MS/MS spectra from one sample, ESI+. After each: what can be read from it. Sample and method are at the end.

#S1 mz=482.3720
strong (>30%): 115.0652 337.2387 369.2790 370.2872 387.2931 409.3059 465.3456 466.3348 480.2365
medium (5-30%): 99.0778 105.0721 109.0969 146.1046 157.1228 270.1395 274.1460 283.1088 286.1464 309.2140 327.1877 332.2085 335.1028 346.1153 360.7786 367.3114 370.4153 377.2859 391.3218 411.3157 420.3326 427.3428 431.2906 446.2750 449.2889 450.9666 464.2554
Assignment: Neutral losses: NH3 to 465.3456. Candidate ion formulas, none certain: C30H48N3O2+ 0.25. Observed at 1249 s.

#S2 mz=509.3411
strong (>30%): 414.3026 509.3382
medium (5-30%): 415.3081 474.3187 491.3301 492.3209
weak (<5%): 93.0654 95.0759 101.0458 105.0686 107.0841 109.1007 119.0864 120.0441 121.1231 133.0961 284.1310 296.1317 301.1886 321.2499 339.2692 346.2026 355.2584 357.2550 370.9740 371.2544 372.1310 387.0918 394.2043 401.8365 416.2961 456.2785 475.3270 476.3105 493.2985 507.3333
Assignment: Neutral losses: H2O to 491.3301. Small ions: 119.0864 C9H11+. Observed at 1253 s.

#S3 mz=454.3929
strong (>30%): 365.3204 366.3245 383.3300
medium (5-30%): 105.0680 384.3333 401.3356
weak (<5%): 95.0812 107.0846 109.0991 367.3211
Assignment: Tentatively 5beta-cholestane-3alpha,7alpha,12alpha,26-tetrol, CC(CO)CCCC(C)C1CCC2C3C(O)CC4CC(O)CCC4(C)C3CC(O)C12C or a related isomer (C27H48O4, [M+NH4]+). Likely class: Steroids and steroid derivatives. Observed at 1269 s.
Chance of each structure for C27H48O4 [M+NH4]+: Cholestane-3,7,12,25-tetrol, CC(CCCC(C)(C)O)C1CCC2C3C(O)CC4CC(O)CCC4(C)C3CC(O)C12C 0.08 | 5beta-Cholestane-3alpha,7alpha,12alpha,23-tetrol, CC(C)CC(O)CC(C)C1CCC2C3C(O)CC4CC(O)CCC4(C)C3CC(O)C12C 0.05 | 5beta-cholestane-3alpha,7alpha,12alpha,24-tetrol, CC(C)C(O)CCC(C)C1CCC2C3C(O)CC4CC(O)CCC4(C)C3CC(O)C12C 0.04 | 5beta-cholestane-3alpha,7alpha,12alpha,26-tetrol, CC(CO)CCCC(C)C1CCC2C3C(O)CC4CC(O)CCC4(C)C3CC(O)C12C 0.03 | not listed 0.80
Peak formulas, by exact mass: m/z 107.0846 C8H11+ | m/z 365.3204 C27H41+ loss of H11NO4 | m/z 367.3211 C23H43O3+ loss of C4H9NO | m/z 383.3300 C27H43O+ loss of H9NO3

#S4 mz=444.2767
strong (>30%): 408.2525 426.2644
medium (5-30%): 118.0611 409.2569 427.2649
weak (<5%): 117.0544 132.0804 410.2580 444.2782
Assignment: Neutral losses: H2O to 426.2644, 2 H2O to 408.2525. Observed at 1254 s.

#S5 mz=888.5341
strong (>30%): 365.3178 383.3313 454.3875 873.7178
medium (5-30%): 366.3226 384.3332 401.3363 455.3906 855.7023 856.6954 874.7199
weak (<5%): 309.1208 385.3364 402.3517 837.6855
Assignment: Ion formula probably C45H78NO16+. Observed at 1270 s.
Peak formulas, by exact mass: m/z 365.3178 C27H41+ | m/z 383.3313 C27H43O+ | m/z 454.3875 C27H52NO4+

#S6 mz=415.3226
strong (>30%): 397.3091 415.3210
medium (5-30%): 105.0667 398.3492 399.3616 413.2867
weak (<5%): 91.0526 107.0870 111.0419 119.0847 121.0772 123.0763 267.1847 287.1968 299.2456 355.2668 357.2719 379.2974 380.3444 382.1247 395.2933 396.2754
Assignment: Ion C27H43O3+, likely [M+H]+ of C27H42O3; structure open. Observed at 1253 s.
Chance of each structure for C27H42O3 [M+H]+: delta7-Dafachronic acid, CC(CCCC(C)C1CCC2C3=CCC4CC(=O)CCC4(C)C3CCC21C)C(=O)O 0.14 | 14alpha-Hydroxy-5beta-cholest-7-ene-3,6-dione, CC(C)CCCC(C)C1CCC2(O)C3=CC(=O)C4CC(=O)CCC4(C)C3CCC12C 0.05 | not listed 0.81
Peak formulas, by exact mass: m/z 107.0870 C8H11+ | m/z 119.0847 C9H11+ | m/z 355.2668 C24H35O2+ loss of C3H8O | m/z 379.2974 C27H39O+ loss of 2 H2O | m/z 397.3091 C27H41O2+ loss of H2O | m/z 415.3210 C27H43O3+ precursor

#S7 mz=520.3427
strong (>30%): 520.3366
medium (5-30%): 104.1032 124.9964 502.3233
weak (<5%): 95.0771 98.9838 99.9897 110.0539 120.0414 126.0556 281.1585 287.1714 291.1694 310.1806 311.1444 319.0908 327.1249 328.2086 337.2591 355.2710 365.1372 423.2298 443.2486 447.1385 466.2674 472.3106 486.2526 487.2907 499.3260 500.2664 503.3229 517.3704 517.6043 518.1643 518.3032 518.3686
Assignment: Ion formula probably C26H51NO7P+. Observed at 1274 s.

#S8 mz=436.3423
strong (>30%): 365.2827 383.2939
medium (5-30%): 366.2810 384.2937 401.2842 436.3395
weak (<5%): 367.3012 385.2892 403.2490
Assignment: Ion formula probably C26H46NO4+. Observed at 1288 s.
Peak formulas, by exact mass: m/z 365.2827 C26H37O+ loss of H9NO3 | m/z 366.2810 C25H36NO+ loss of CH10O3 | m/z 383.2939 C26H39O2+ loss of 2 H2O + NH3 | m/z 384.2937 C25H38NO2+ loss of CH8O2 | m/z 436.3395 C26H46NO4+ precursor

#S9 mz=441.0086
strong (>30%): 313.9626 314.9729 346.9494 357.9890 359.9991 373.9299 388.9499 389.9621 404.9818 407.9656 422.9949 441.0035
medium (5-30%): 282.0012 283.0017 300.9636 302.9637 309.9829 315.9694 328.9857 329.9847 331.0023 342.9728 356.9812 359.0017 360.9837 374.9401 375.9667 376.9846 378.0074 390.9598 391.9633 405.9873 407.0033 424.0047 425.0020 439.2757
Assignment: Neutral losses: H2O to 422.9949. Candidate ion formulas, none certain: C18H13BrF3N2O3+ 0.32. Observed at 1284 s.

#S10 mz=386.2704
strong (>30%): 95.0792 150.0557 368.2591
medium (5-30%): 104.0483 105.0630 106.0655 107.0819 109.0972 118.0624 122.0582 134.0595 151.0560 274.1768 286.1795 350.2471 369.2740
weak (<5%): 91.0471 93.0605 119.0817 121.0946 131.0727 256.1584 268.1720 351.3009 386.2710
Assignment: Ion formula probably C24H36NO3+. Observed at 1259 s.
Peak formulas, by exact mass: m/z 104.0483 C7H6N+ | m/z 106.0655 C7H8N+ | m/z 134.0595 C8H8NO+ | m/z 150.0557 C8H8NO2+ | m/z 151.0560 C12H7+ | m/z 286.1795 C18H24NO2+ | m/z 350.2471 C24H32NO+ loss of 2 H2O | m/z 368.2591 C24H34NO2+ loss of H2O | m/z 386.2710 C24H36NO3+ precursor

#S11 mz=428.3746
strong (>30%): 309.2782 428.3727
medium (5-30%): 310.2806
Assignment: Tentatively CCCCCCCCC=CCCCCCCCC(=O)OCC[N+](C)(CCO)CCO or a related isomer (C25H50NO4, [M]+). Observed at 1273 s.
Chance of each structure for C25H50NO4 [M]+: CCCCCCCCC=CCCCCCCCC(=O)OCC[N+](C)(CCO)CCO 0.59 | not listed 0.41
Peak formulas, by exact mass: m/z 309.2782 C20H37O2+ | m/z 428.3727 C25H50NO4+ precursor

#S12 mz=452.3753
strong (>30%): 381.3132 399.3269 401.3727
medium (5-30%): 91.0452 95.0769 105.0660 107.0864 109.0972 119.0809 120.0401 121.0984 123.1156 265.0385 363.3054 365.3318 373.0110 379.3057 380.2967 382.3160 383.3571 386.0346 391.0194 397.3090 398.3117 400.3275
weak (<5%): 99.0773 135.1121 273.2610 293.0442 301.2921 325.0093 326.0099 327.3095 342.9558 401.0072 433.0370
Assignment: Ion formula probably C27H50NO4+. Observed at 1282 s.

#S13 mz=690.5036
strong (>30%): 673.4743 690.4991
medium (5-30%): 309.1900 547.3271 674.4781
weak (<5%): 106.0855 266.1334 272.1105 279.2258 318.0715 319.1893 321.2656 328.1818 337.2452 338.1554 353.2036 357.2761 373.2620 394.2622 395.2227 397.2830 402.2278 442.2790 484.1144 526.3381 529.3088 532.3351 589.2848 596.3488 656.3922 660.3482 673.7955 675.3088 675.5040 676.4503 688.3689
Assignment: Neutral losses: NH3 to 673.4743. Candidate ion formulas, none certain: C39H68N3O7+ 0.15. Observed at 1287 s.

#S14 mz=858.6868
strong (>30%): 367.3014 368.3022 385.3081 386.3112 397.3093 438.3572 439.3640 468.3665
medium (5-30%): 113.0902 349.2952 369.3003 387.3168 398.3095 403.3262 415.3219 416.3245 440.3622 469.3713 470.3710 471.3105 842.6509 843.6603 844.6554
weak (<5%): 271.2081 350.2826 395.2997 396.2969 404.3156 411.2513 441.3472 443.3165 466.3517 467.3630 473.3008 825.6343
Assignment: Ion C52H92NO8+, likely [2M+NH4]+ of C26H44O4; structure open. Likely class: Steroids and steroid derivatives. Another ion of the same compound would help confirm this. Observed at 1251 s.
Peak formulas, by exact mass: m/z 349.2952 C19H41O5+ | m/z 367.3014 C26H39O+ | m/z 369.3003 C22H41O4+ | m/z 385.3081 C26H41O2+ | m/z 395.2997 C20H43O7+ | m/z 397.3093 C27H41O2+ | m/z 398.3095 C26H40NO2+ | m/z 404.3156 C25H42NO3+ | m/z 415.3219 C27H43O3+ | m/z 438.3572 C26H48NO4+ | m/z 471.3105 C29H43O5+ | m/z 842.6509 C51H88NO8+ loss of CH4

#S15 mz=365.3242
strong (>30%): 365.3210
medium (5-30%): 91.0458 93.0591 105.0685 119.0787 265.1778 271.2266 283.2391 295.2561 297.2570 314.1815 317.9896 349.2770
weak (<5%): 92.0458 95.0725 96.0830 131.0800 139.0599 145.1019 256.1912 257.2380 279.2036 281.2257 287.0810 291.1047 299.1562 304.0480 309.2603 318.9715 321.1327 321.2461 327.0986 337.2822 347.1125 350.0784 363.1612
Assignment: Neutral losses: C4H8 to 309.2603. Small ions: 145.1019 C11H13+. Observed at 1271 s.

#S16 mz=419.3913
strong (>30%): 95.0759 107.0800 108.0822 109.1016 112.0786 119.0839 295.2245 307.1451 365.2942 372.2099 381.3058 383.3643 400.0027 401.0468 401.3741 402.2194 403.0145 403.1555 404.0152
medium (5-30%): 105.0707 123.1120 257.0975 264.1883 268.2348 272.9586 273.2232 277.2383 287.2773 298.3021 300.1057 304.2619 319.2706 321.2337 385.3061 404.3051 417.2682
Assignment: Small ions: 109.1016 C8H13+, 105.0707 C8H9+. Observed at 1280 s.

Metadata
Organisms in the study include: Salinispora, Pseudomonas stutzeri, Pseudomonas plecoglossicida, Bacillus velezensis
Mass spectrometer: micrOTOF-Q II
Study design: Marine bacterial isolates were grown in A1 liquid medium and extracted with ethyl acetate for molecular networking. The runs cover different isolates plus a medium control.
Preparation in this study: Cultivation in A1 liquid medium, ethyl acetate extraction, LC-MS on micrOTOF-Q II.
Medium: A1 liquid medium
Extract: ethyl acetate
Material: culture extract
Dataset: Dataset Creation from GNPS Molcular Networking - LOTE03
